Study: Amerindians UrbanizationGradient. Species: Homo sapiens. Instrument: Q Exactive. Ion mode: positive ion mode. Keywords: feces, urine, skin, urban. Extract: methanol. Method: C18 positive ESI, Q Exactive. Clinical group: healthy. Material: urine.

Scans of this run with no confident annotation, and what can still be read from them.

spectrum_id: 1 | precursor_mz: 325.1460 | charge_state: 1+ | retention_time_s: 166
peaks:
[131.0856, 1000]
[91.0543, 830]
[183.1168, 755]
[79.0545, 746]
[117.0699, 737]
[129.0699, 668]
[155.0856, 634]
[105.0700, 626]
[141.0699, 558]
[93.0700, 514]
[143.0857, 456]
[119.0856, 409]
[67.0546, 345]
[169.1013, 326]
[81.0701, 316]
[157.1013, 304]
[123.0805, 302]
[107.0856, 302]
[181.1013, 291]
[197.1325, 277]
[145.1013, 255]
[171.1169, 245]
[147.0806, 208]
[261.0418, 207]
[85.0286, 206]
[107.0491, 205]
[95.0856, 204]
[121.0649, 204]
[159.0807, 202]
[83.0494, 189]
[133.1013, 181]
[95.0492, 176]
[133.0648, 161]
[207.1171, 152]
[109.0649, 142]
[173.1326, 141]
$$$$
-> Candidate ion formulas, none certain: C17H25O4S+, score 0.69; C20H22ClN2+, score 0.09. The first would be C17H24O4S as [M+H]+. Assuming C17H25O4S+: main product ions: 207.1171 C16H15+, 197.1325 C15H17+, 183.1168 C14H15+, 181.1013 C14H13+, 173.1326 C13H17+, 171.1169 C13H15+, 169.1013 C13H13+, 159.0807 C11H11O+, 157.1013 C12H13+, 155.0856 C12H11+, 147.0806 C10H11O+, 145.1013 C11H13+, 143.0857 C11H11+, 141.0699 C11H9+, 133.1013 C10H13+, 133.0648 C9H9O+, 131.0856 C10H11+, 129.0699 C10H9+, 123.0805 C8H11O+, 121.0649 C8H9O+, 119.0856 C9H11+, 117.0699 C9H9+, 109.0649 C7H9O+, 107.0856 C8H11+, 107.0491 C7H7O+, 105.0700 C8H9+, 95.0856 C7H11+, 95.0492 C6H7O+, 93.0700 C7H9+, 91.0543 C7H7+, 85.0286 C4H5O2+, 83.0494 C5H7O+, 81.0701 C6H9+, 79.0545 C6H7+, 67.0546 C5H7+. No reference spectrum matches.

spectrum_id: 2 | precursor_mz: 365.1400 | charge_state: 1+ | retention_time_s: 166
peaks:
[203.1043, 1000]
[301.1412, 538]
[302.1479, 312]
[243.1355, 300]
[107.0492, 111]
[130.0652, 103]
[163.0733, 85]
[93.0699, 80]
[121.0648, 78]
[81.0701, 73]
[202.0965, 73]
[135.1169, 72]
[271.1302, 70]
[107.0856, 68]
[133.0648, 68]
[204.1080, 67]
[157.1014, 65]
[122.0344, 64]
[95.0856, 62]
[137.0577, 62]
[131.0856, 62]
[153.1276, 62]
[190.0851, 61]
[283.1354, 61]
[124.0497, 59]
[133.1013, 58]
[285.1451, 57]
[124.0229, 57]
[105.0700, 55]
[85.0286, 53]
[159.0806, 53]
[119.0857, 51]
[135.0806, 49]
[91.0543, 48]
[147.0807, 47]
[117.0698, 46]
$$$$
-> Small ions: 157.1014 C12H13+, 153.1276 C10H17O+, 135.1169 C10H15+, 133.1013 C10H13+, 131.0856 C10H11+, 130.0652 C9H8N+, 122.0344 C5H4N3O+, 119.0857 C9H11+, 107.0856 C8H11+, 107.0492 C7H7O+, 105.0700 C8H9+, 95.0856 C7H11+, 93.0699 C7H9+, 85.0286 C4H5O2+, 81.0701 C6H9+. No formula scored well. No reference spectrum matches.

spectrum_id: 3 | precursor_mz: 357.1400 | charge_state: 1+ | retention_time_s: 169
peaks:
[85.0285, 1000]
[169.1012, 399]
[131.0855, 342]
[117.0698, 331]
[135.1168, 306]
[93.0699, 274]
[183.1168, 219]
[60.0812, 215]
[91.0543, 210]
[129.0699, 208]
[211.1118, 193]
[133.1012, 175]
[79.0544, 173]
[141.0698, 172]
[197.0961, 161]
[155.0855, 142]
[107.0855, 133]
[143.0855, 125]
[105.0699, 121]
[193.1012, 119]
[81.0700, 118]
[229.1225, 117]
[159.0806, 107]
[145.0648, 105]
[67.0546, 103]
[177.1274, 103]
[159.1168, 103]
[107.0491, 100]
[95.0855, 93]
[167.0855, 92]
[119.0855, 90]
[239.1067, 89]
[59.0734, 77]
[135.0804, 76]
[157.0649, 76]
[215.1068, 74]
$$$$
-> Small ions: 155.0855 C12H11+, 143.0855 C11H11+, 141.0698 C11H9+, 135.1168 C10H15+, 133.1012 C10H13+, 131.0855 C10H11+, 129.0699 C10H9+, 119.0855 C9H11+, 117.0698 C9H9+, 107.0855 C8H11+, 105.0699 C8H9+, 95.0855 C7H11+, 93.0699 C7H9+, 91.0543 C7H7+, 85.0285 C4H5O2+, 81.0700 C6H9+, 79.0544 C6H7+, 67.0546 C5H7+, 60.0812 C3H10N+. Commonly read as 91.0543 (benzyl or tropylium), 85.0285 (the acylcarnitine marker), though other structures fit. Candidate ion formulas, none certain: C17H26ClN2O2S+, score 0.13. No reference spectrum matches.

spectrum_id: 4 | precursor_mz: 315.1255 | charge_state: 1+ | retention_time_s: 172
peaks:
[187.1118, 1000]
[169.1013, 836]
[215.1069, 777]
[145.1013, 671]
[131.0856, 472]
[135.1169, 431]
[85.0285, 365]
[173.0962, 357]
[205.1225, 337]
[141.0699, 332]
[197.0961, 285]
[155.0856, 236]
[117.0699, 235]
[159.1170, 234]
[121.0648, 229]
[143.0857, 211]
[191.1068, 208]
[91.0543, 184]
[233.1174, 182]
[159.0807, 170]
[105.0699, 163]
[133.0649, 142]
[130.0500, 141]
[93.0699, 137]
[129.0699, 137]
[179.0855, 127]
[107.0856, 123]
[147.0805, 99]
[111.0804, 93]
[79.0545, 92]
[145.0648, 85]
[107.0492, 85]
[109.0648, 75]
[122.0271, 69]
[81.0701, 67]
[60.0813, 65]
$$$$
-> Candidate ion formulas, none certain: C15H23O5S+, score 0.74; C17H20N2O2P+, score 0.11. Assuming C15H23O5S+: main product ions: 233.1174 C14H17O3+, 215.1069 C14H15O2+, 205.1225 C13H17O2+, 197.0961 C14H13O+, 191.1068 C12H15O2+, 187.1118 C13H15O+, 179.0855 C14H11+, 173.0962 C12H13O+, 169.1013 C13H13+, 159.1170 C12H15+, 159.0807 C11H11O+, 155.0856 C12H11+, 147.0805 C10H11O+, 145.1013 C11H13+, 145.0648 C10H9O+, 143.0857 C11H11+, 141.0699 C11H9+, 135.1169 C10H15+, 133.0649 C9H9O+, 131.0856 C10H11+, 129.0699 C10H9+, 121.0648 C8H9O+, 117.0699 C9H9+, 111.0804 C7H11O+, 109.0648 C7H9O+, 107.0856 C8H11+, 107.0492 C7H7O+, 105.0699 C8H9+, 93.0699 C7H9+, 91.0543 C7H7+, 85.0285 C4H5O2+, 81.0701 C6H9+, 79.0545 C6H7+. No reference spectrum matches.

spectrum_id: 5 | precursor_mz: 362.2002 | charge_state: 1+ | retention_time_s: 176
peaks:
[223.1696, 1000] [C14H23O2+]
[205.1589, 396] [C14H21O+]
[177.1638, 313] [C13H21+]
[163.1483, 307] [C12H19+]
[255.1409, 227] [C14H23O2S+]
[121.1012, 200] [C9H13+]
[187.1483, 197] [C14H19+]
[93.0699, 172] [C7H9+]
[95.0856, 165] [C7H11+]
[107.0856, 151] [C8H11+]
[81.0701, 150] [C6H9+]
[109.1013, 131] [C8H13+]
[149.0963, 128] [C10H13O+]
[135.0804, 124] [C9H11O+]
[221.1538, 122] [C14H21O2+]
[122.0270, 119] [C3H8NO2S+]
[153.0911, 118] [C9H13O2+]
[167.1067, 104] [C10H15O2+]
[362.2010, 101] [C17H32NO5S+ (precursor)]
[85.0285, 89] [C4H5O2+]
[161.1327, 89] [C12H17+]
[344.1888, 88] [C17H30NO4S+]
[76.0396, 85] [C2H6NO2+]
[67.0546, 80] [C5H7+]
[135.1167, 79] [C10H15+]
[131.0855, 71] [C10H11+]
[251.2007, 70] [C16H27O2+]
[273.1514, 68] [C14H25O3S+]
[224.1729, 63]
[345.1716, 63] [C17H29O5S+]
[203.1433, 62] [C14H19O+]
[145.1011, 59] [C11H13+]
[185.1173, 56] [C10H17O3+]
[119.0856, 56] [C9H11+]
[195.1203, 54] [C12H19S+]
[123.1169, 50] [C9H15+]
$$$$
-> Ion C17H32NO5S+, likely [M+H]+ of C17H31NO5S; structure open.

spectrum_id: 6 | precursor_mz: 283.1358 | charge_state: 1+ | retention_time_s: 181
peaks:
[159.1170, 1000] [C12H15+]
[219.1382, 571] [C14H19O2+]
[131.0856, 344] [C10H11+]
[117.0699, 336] [C9H9+]
[173.1326, 278] [C13H17+]
[105.0700, 275] [C8H9+]
[133.1012, 242] [C10H13+]
[79.0545, 191] [C6H7+]
[91.0543, 182] [C7H7+]
[93.0700, 174] [C7H9+]
[119.0856, 174] [C9H11+]
[81.0701, 164] [C6H9+]
[201.1274, 152] [C14H17O+]
[145.1012, 150] [C11H13+]
[157.1013, 126] [C12H13+]
[95.0856, 110] [C7H11+]
[283.1353, 108] [C15H23O3S+ (precursor)]
[107.0856, 106] [C8H11+]
[183.1170, 104] [C14H15+]
[67.0546, 59] [C5H7+]
[163.0754, 58] [C10H11O2+]
[177.0911, 46] [C11H13O2+]
[160.1202, 45]
[83.0493, 43] [C5H7O+]
[155.0855, 41] [C12H11+]
[129.0701, 40] [C10H9+]
$$$$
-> Best ion formula, uncertain: C15H23O3S+.

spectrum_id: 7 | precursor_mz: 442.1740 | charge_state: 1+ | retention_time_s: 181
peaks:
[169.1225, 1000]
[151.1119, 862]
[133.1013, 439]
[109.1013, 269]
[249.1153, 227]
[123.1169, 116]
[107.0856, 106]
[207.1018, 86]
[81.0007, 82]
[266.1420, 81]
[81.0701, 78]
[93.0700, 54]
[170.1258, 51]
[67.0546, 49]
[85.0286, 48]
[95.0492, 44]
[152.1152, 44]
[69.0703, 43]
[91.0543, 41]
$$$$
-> Small ions: 151.1119 C10H15O+, 133.1013 C10H13+, 123.1169 C9H15+, 109.1013 C8H13+, 107.0856 C8H11+, 93.0700 C7H9+, 81.0701 C6H9+. Candidate ion formulas, none certain: C17H32NO10S+, score 0.27. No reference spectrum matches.

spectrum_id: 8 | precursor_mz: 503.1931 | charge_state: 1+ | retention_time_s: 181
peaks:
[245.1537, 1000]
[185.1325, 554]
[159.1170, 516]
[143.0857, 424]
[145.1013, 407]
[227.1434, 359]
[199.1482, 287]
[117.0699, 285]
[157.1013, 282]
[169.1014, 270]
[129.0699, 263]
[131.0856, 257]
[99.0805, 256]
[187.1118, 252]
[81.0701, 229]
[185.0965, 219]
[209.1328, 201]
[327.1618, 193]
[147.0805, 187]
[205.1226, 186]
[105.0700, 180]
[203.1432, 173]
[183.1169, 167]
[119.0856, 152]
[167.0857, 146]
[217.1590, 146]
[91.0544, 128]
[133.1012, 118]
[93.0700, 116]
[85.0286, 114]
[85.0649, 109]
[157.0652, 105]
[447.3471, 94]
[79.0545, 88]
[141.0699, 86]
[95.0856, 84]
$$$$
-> Neutral losses: C6H8O6 to 327.1618. Small ions: 169.1014 C13H13+, 159.1170 C12H15+, 157.1013 C12H13+, 145.1013 C11H13+, 143.0857 C11H11+, 141.0699 C11H9+, 133.1012 C10H13+, 131.0856 C10H11+, 129.0699 C10H9+, 119.0856 C9H11+, 117.0699 C9H9+, 105.0700 C8H9+, 99.0805 C6H11O+, 95.0856 C7H11+, 93.0700 C7H9+, 91.0544 C7H7+, 85.0649 C5H9O+, 85.0286 C4H5O2+, 81.0701 C6H9+, 79.0545 C6H7+. Candidate ion formulas, none certain: C26H31O10+, score 0.20. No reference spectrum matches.

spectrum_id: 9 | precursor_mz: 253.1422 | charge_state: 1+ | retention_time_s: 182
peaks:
[137.0598, 1000] [C8H9O2+]
[217.1225, 142] [C14H17O2+]
[235.1328, 110] [C14H19O3+]
[171.1169, 51] [C13H15+]
[148.1120, 48]
[189.1274, 47] [C13H17O+]
$$$$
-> Ion C14H21O4+, likely [M+H]+ of C14H20O4; structure open.

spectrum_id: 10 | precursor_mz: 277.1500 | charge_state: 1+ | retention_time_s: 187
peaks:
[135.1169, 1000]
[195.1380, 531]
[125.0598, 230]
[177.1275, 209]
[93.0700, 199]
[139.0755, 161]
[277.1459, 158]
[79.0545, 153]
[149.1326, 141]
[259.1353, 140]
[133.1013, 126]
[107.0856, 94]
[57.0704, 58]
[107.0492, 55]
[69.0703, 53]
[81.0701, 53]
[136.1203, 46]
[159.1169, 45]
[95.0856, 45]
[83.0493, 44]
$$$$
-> Small ions: 69.0703 C5H9+, 57.0704 C4H9+. No formula scored well. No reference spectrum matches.

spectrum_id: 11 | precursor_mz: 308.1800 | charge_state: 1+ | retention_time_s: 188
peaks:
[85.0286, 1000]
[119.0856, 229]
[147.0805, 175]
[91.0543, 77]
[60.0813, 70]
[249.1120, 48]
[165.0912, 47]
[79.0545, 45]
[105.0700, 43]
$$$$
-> Small ions: 119.0856 C9H11+, 91.0543 C7H7+, 85.0286 C4H5O2+, 60.0813 C3H10N+. Commonly read as 85.0286 (the acylcarnitine marker), though other structures fit. No formula scored well. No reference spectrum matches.

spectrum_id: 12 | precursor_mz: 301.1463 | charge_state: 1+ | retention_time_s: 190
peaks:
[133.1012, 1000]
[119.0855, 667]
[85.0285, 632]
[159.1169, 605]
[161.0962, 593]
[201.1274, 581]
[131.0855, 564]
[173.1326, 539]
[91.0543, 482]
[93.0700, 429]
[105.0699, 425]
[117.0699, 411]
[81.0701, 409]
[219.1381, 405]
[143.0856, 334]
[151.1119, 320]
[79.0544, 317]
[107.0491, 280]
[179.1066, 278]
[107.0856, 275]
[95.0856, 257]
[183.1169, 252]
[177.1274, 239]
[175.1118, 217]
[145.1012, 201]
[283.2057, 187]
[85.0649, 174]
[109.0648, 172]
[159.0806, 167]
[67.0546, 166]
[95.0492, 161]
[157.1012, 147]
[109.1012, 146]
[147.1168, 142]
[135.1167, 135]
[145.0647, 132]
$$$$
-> Candidate ion formulas, none certain: C15H25O4S+, score 0.79. Assuming C15H25O4S+: peaks explained: 219.1381 C14H19O2+, 201.1274 C14H17O+, 183.1169 C14H15+, 179.1066 C11H15O2+, 177.1274 C12H17O+, 175.1118 C12H15O+, 173.1326 C13H17+, 161.0962 C11H13O+, 159.1169 C12H15+, 159.0806 C11H11O+, 157.1012 C12H13+, 151.1119 C10H15O+, 147.1168 C11H15+, 145.1012 C11H13+, 145.0647 C10H9O+, 143.0856 C11H11+, 135.1167 C10H15+, 133.1012 C10H13+, 131.0855 C10H11+, 119.0855 C9H11+, 117.0699 C9H9+, 109.1012 C8H13+, 109.0648 C7H9O+, 107.0856 C8H11+, 107.0491 C7H7O+, 105.0699 C8H9+, 95.0856 C7H11+, 95.0492 C6H7O+, 93.0700 C7H9+, 91.0543 C7H7+, 85.0649 C5H9O+, 85.0285 C4H5O2+, 81.0701 C6H9+, 79.0544 C6H7+, 67.0546 C5H7+. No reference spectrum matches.

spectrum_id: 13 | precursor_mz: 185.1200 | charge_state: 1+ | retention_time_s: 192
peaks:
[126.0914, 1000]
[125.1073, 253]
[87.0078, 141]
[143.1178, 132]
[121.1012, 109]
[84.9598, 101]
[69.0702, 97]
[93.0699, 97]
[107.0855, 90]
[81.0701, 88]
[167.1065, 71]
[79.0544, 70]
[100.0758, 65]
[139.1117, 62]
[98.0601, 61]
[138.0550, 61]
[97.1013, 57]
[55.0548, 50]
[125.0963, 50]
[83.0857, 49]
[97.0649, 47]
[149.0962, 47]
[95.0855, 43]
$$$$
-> No formula scored well. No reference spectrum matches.

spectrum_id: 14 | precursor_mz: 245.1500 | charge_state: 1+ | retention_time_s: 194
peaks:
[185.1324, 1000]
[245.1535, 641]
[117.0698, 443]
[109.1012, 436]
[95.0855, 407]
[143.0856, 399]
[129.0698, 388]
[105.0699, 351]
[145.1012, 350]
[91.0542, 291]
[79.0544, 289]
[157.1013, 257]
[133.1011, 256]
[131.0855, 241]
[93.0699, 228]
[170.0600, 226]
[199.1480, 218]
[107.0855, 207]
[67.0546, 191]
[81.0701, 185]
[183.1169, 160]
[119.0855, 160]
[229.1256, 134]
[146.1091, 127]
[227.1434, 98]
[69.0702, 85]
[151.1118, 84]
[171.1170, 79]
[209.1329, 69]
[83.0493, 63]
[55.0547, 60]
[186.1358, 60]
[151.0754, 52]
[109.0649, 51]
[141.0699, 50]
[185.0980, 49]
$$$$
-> Small ions: 133.1011 C10H13+, 119.0855 C9H11+, 109.1012 C8H13+, 109.0649 C7H9O+, 107.0855 C8H11+, 105.0699 C8H9+, 95.0855 C7H11+, 93.0699 C7H9+, 91.0542 C7H7+, 83.0493 C5H7O+, 81.0701 C6H9+, 79.0544 C6H7+, 69.0702 C5H9+, 67.0546 C5H7+, 55.0547 C4H7+. Commonly read as 91.0542 (benzyl or tropylium), though other structures fit. No formula scored well. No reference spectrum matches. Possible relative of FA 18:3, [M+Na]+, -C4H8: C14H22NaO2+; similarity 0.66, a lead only.

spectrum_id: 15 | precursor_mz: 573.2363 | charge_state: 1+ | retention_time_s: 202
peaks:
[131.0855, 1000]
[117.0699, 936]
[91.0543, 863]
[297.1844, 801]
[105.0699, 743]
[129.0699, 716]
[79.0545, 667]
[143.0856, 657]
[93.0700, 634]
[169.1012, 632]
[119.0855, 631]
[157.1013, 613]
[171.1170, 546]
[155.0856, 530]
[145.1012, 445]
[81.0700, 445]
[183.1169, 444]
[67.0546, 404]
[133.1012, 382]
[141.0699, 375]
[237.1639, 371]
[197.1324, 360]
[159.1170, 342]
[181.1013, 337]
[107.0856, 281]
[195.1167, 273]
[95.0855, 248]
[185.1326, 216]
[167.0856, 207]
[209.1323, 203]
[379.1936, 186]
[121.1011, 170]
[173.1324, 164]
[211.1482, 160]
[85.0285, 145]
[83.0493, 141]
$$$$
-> Small ions: 173.1324 C13H17+, 171.1170 C13H15+, 169.1012 C13H13+, 159.1170 C12H15+, 157.1013 C12H13+, 155.0856 C12H11+, 145.1012 C11H13+, 143.0856 C11H11+, 141.0699 C11H9+, 133.1012 C10H13+, 131.0855 C10H11+, 129.0699 C10H9+, 121.1011 C9H13+, 119.0855 C9H11+, 117.0699 C9H9+, 107.0856 C8H11+, 105.0699 C8H9+, 95.0855 C7H11+, 93.0700 C7H9+, 91.0543 C7H7+, 85.0285 C4H5O2+, 83.0493 C5H7O+, 81.0700 C6H9+, 79.0545 C6H7+, 67.0546 C5H7+. Commonly read as 91.0543 (benzyl or tropylium), though other structures fit. Candidate ion formulas, none certain: C23H41O16+, score 0.40. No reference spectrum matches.

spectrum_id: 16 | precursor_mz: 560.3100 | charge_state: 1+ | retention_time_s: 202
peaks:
[384.2747, 1000] [C21H38NO5+]
[85.0285, 599] [C4H5O2+]
[560.3062, 251] [C27H46NO11+ (precursor)]
[163.1482, 210] [C12H19+]
[93.0700, 193] [C7H9+]
[60.0812, 158] [C3H10N+]
[107.0856, 114] [C8H11+]
[121.1012, 93] [C9H13+]
[319.1902, 75] [C19H27O4+]
[165.0913, 74] [C10H13O2+]
[157.0496, 73] [C7H9O4+]
[81.0701, 68] [C6H9+]
[385.2780, 64]
[95.0857, 64] [C7H11+]
[205.1589, 62] [C14H21O+]
[187.1481, 62] [C14H19+]
[144.1019, 55] [C7H14NO2+]
[79.0545, 53] [C6H7+]
[135.1169, 42] [C10H15+]
$$$$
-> Ion C27H46NO11+, likely [M+H]+ of C27H45NO11; structure open.
